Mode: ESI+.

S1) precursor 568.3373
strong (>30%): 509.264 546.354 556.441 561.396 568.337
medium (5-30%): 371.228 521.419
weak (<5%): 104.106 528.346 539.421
The ion is C28H52NNaO7P+. This ion alone may not settle the call. Much of the strong signal is not assigned to this ion. Retention 1.6 min.

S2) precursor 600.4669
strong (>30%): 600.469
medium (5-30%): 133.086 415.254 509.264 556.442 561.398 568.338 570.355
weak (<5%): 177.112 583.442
Tentatively Polidocanol, CCCCCCCCCCCCOCCOCCOCCOCCOCCOCCOCCOCCOCCO or a related isomer (C30H62O10, [M+NH4]+). Retention 1.6 min.

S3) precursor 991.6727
strong (>30%): 991.673 [C48H101N2O14P2+ precursor]
medium (5-30%): 496.340 600.469 718.426
weak (<5%): 184.073 [C5H15NO4P+] 415.253 556.445 568.339 [C23H56NO10P2+] 570.353 599.438
Tentatively the lipid LPC 16:0 (C24H50NO7P, [2M+H]+). This ion alone may not settle the call. Retention 1.6 min.

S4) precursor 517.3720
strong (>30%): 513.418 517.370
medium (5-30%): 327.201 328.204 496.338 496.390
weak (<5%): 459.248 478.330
Ion formula probably C26H54NaO8+. This ion alone may not settle the call. Retention 1.6 min.

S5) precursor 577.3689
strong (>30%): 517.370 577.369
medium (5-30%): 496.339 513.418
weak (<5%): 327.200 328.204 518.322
Ion formula probably C28H58KO9+. This ion alone may not settle the call. Retention 1.7 min.

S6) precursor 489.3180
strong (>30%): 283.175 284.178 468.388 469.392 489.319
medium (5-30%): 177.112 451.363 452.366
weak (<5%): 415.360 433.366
The ion is C24H50KO7+. This ion alone may not settle the call. Much of the strong signal is not assigned to this ion. Retention 1.7 min.

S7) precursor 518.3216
strong (>30%): 459.248 [C21H41NaO7P+ loss of C3H9N] 518.322 [C24H50NNaO7P+ precursor]
medium (5-30%): 497.343
weak (<5%): 104.108 [C5H14NO+] 146.981 [C2H5NaO4P+] 184.073 313.273 [C19H37O3+] 479.332
Likely the lipid LPC 16:0 (C24H50NO7P, [M+Na]+). Retention 1.7 min.

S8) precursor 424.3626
strong (>30%): 239.149 [C10H23O6+ loss of C12H27N] 407.336 [C22H47O6+ loss of NH3] 424.362 [C22H50NO6+ precursor]
medium (5-30%): 89.061 133.085 177.112
[M+NH4]+ of C22H46O6; probably Laureth-5, CCCCCCCCCCCCOCCOCCOCCOCCOCCO or a near isomer. Class: Organooxygen compounds. Retention 1.7 min.
Chance of each structure for C22H46O6 [M+NH4]+: Laureth-5, CCCCCCCCCCCCOCCOCCOCCOCCOCCO, p=0.78; CCCCCCCCCCC(C)OCCOCCOCCOCCOCCO, p=0.04; none of these, p=0.18

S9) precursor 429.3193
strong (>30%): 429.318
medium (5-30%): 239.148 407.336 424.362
The ion is C22H46NaO6+. This ion alone may not settle the call. Retention 1.7 min.

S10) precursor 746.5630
strong (>30%): 746.561 [C37H80NO13+ precursor]
medium (5-30%): 429.318 547.332 [C24H51O13+ loss of C13H29N]
weak (<5%): 133.085 [C6H13O3+] 177.112 [C8H17O4+] 184.073 221.138 [C10H21O5+] 503.306 [C22H47O12+] 729.534 [C37H77O13+ loss of NH3] 744.178
Ion formula probably C37H80NO13+. Retention 1.7 min.
Chance of each structure for C37H76O13 [M+NH4]+: CCCCCCCCCCCCCOCCOCCOCCOCCOCCOCCOCCOCCOCCOCCOCCOCCO, p=0.17; CCCCCCCCCCCC(C)OCCOCCOCCOCCOCCOCCOCCOCCOCCOCCOCCOCCO (in silico), p=0.04; none of these, p=0.79

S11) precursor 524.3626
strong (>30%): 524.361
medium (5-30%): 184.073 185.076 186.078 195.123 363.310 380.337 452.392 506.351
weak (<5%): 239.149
The ion is C26H53NO7P+. The selected precursor is its M+2 isotope peak. Retention 1.8 min.

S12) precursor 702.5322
strong (>30%): 702.537 [C35H76NO12+ precursor]
medium (5-30%): 503.307 [C22H47O12+ loss of C13H29N] 594.375
weak (<5%): 133.086 [C6H13O3+] 177.112 [C8H17O4+] 184.073 [C9H12O4+•] 459.280 [C20H43O11+] 524.362 594.307 685.512 [C35H73O12+ loss of NH3]
Ion formula probably C35H76NO12+. Retention 1.8 min.
Chance of each structure for C35H72O12 [M+NH4]+: CCCCCCCCCCCCCOCCOCCOCCOCCOCCOCCOCCOCCOCCOCCOCCO, p=0.13; CCCCCCCCCCCC(C)OCCOCCOCCOCCOCCOCCOCCOCCOCCOCCOCCO (in silico), p=0.08; none of these, p=0.79

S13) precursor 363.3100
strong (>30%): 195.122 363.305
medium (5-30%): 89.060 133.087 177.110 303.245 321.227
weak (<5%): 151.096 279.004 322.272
Ranked ion formulas (unconfirmed): C20H43O5+ 0.56. If right, neutral C20H42O5, [M+H]+. Assuming C20H43O5+: fragment formulas: 195.122 C8H19O5+, 151.096 C6H15O4+. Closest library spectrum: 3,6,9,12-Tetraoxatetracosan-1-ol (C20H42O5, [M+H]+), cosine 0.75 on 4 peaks; too weak to name it. Retention 1.8 min.

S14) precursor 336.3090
strong (>30%): 151.096 [C6H15O4+ loss of C12H27N]
medium (5-30%): 89.060 133.086 319.285 [C18H39O4+ loss of NH3]
[M+NH4]+ of C18H38O4; probably Triethylene Glycol Monododecyl Ether, CCCCCCCCCCCCOCCOCCOCCO or a near isomer. Class: Organooxygen compounds. Retention 1.9 min.
Chance of each structure for C18H38O4 [M+NH4]+: Triethylene Glycol Monododecyl Ether, CCCCCCCCCCCCOCCOCCOCCO, p=0.80; 2-[2-[2-(10-methylundecoxy)ethoxy]ethoxy]ethanol, CC(C)CCCCCCCCCOCCOCCOCCO, p=0.03; none of these, p=0.17

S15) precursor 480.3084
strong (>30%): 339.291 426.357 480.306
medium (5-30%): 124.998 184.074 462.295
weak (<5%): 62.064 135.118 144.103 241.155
The ion is C23H47NO7P+. Retention 1.9 min.

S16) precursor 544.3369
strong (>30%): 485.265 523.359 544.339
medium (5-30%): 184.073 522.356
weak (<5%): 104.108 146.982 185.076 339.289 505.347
The ion is C26H52NNaO7P+. Retention 1.9 min.

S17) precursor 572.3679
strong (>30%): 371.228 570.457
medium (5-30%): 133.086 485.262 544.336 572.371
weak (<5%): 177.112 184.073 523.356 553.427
Ion formula probably C30H55NO7P+. A better scan would help confirm this. Much of the strong signal is not assigned to this ion. Retention 1.9 min.

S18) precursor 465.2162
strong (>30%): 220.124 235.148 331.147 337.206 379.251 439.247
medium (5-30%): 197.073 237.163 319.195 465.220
Formula: undetermined. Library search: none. Retention 1.9 min.

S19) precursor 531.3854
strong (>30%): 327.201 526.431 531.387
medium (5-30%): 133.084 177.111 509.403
The ion is C27H56NaO8+. This ion alone may not settle the call. Much of the strong signal is not assigned to this ion. Retention 2.0 min.

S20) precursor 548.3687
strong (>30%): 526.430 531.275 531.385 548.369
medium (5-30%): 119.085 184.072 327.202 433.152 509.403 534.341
Ion formula probably C28H55NO7P+. Much of the strong signal is not assigned to this ion. Retention 2.0 min.

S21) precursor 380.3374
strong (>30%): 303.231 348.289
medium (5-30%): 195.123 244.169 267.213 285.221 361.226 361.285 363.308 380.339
Formula: undetermined. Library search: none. Retention 2.0 min.

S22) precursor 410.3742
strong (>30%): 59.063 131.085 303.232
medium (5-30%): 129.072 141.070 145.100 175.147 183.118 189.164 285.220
Low-mass fragments fit 141.070 C11H9+, 131.085 C10H11+. Formula: undetermined. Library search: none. Retention 2.1 min.

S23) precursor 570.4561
strong (>30%): 371.228 [C16H35O9+ loss of C13H29N] 510.355 570.458 [C29H64NO9+ precursor]
medium (5-30%): 133.086 [C6H13O3+] 177.112 [C8H17O4+] 184.073 [C9H12O4+•] 492.343
weak (<5%): 89.061 516.366 553.430 [C29H61O9+ loss of NH3]
C29H64NO9+; most likely C29H60O9 as [M+NH4]+. No structure assigned. A better scan would help confirm this. Retention 2.1 min.
Chance of each structure for C29H60O9 [M+NH4]+: CCCCCCCCCCCC(C)OCCOCCOCCOCCOCCOCCOCCOCCO, p=0.23; CCCCCCCCCCCCCOCCOCCOCCOCCOCCOCCOCCOCCO, p=0.06; CC(C)CCCCCCCCCCOCCOCCOCCOCCOCCOCCOCCOCCO, p=0.04; none of these, p=0.67

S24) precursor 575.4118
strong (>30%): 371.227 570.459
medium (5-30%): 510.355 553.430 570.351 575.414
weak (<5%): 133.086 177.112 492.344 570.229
The ion is C29H60NaO9+. This ion alone may not settle the call. Much of the strong signal is not assigned to this ion. Retention 2.1 min.

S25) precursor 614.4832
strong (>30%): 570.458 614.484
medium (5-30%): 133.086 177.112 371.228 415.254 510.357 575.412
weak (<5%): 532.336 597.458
Ion formula probably C31H68NO10+. Retention 2.1 min.

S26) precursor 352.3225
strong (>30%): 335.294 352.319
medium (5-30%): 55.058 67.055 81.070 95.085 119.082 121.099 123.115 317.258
Ion formula probably C22H42NO2+. A better scan would help confirm this. Retention 2.1 min.

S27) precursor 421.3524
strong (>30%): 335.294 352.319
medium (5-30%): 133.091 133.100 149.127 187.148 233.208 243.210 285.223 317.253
Ion formula probably C23H49O6+. A better scan would help confirm this. Retention 2.1 min.

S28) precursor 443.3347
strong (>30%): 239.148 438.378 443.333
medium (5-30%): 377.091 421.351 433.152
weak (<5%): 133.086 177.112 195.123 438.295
The ion is C23H48NaO6+. This ion alone may not settle the call. Retention 2.1 min.

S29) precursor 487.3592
strong (>30%): 443.333 487.359 [C25H52NaO7+ precursor]
medium (5-30%): 239.148 [C10H23O6+] 421.350 [C23H49O6+ loss of C2H3NaO] 433.152 438.377
C25H52NaO7+; most likely C25H52O7 as [M+Na]+. No structure assigned. Class: Organooxygen compounds. This ion alone may not settle the call. Retention 2.1 min.

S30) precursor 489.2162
strong (>30%): 377.090 [C15H23O7P2+ loss of C8H16] 433.151 [C19H31O7P2+ loss of C4H8] 489.215 [C23H39O7P2+ precursor]
medium (5-30%): 147.020 [C5H8O3P+] 165.031 [C5H10O4P+] 321.030 [C11H15O7P2+ loss of C12H24] 335.178 [C19H28O3P+ loss of C4H11O4P] 459.307
weak (<5%): 431.756 459.351
Ion formula probably C23H39O7P2+. This ion alone may not settle the call. Retention 2.1 min.

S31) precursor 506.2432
strong (>30%): 377.092 [C15H23O7P2+ loss of C8H19N] 433.155 [C19H31O7P2+ loss of C4H11N] 489.217 [C23H39O7P2+ loss of NH3]
medium (5-30%): 321.029 [C11H15O7P2+ loss of C12H27N] 335.177 [C19H28O3P+ loss of C4H14NO4P] 506.243 [C23H42NO7P2+ precursor]
weak (<5%): 223.052 271.206 279.115 [C15H20O3P+]
C23H42NO7P2+; most likely C23H38O7P2 as [M+NH4]+. No structure assigned. Retention 2.1 min.
Chance of each structure for C23H38O7P2 [M+NH4]+: CC(C)(C)c1cc(C(C)(C)C)c(OP2OCC3(CO2)COP(=O)(O)OC3)c(C(C)(C)C)c1 (in silico), p=0.18; none of these, p=0.82

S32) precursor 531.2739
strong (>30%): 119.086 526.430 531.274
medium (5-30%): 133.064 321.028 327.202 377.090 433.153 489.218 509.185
Ion formula probably C33H39O6+. This ion alone may not settle the call. Retention 2.2 min.

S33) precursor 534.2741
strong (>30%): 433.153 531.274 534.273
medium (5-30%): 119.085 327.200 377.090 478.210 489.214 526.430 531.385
Losses from the precursor: C2H7N to 489.214. Low-mass fragments fit 119.085 C9H11+. Formula: undetermined. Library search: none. Retention 2.2 min.

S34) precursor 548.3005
strong (>30%): 119.086 [C9H11+] 531.273 [C33H39O6+ loss of NH3]
medium (5-30%): 133.065 [C9H9O+] 263.127 [C15H19O4+] 307.118 [C16H19O6+] 397.201 [C24H29O5+ loss of C9H13NO] 411.180 [C24H27O6+ loss of C9H15N] 433.153 548.301 [C33H42NO6+ precursor]
weak (<5%): 534.273
C33H42NO6+; most likely C33H38O6 as [M+NH4]+. No structure assigned. Retention 2.2 min.

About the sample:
Source: Homo sapiens
Material: plasma
Project: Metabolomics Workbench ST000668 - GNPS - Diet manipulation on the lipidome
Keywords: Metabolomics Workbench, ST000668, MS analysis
